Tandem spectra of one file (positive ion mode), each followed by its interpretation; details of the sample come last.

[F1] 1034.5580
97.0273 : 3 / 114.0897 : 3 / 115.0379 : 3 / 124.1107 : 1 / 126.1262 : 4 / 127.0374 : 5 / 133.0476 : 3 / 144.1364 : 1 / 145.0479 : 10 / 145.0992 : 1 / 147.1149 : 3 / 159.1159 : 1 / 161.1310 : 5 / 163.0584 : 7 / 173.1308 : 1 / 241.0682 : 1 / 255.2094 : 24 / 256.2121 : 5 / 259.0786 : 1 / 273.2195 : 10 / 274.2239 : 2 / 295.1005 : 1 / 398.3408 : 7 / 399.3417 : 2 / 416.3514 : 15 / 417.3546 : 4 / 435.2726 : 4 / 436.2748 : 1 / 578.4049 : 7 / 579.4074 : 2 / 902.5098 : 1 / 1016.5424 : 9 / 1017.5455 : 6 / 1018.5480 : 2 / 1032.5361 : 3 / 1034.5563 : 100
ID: Neutral losses: H2O to 1016.5424. Fragments with one fitting formula: 173.1308 C13H17+, 161.1310 C12H17+, 159.1159 C12H15+, 147.1149 C11H15+, 145.0992 C11H13+, 126.1262 C8H16N+, 124.1107 C8H14N+, 115.0379 C5H7O3+. Observed at 3.5 min.

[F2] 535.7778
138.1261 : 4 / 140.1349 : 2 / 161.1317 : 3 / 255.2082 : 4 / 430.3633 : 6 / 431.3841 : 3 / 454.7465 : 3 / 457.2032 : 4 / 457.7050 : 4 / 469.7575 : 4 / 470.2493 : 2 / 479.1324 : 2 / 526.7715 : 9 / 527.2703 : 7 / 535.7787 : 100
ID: Fragments with one fitting formula: 161.1317 C12H17+, 138.1261 C9H16N+. Observed at 3.7 min.

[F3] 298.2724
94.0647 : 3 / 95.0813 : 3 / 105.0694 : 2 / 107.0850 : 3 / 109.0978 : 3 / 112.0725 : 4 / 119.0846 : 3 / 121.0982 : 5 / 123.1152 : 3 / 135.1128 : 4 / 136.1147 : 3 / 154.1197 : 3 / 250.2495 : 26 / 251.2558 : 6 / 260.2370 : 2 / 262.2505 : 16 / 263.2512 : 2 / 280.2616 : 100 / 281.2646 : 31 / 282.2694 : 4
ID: A weak lead: SPB 18:2;O2, C18H35NO2, [M+H]+. Observed at 5.2 min.
Peaks:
- m/z 250.2495 C17H32N+
- m/z 262.2505 C18H32N+
- m/z 280.2616 C18H34NO+

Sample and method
Source: Solanum lycopersicum
MS platform: maXis
Sample metadata: material: stem; method: maXis QTOF, C18, positive mode
Title: 3D Nightshade MaXis
Keywords: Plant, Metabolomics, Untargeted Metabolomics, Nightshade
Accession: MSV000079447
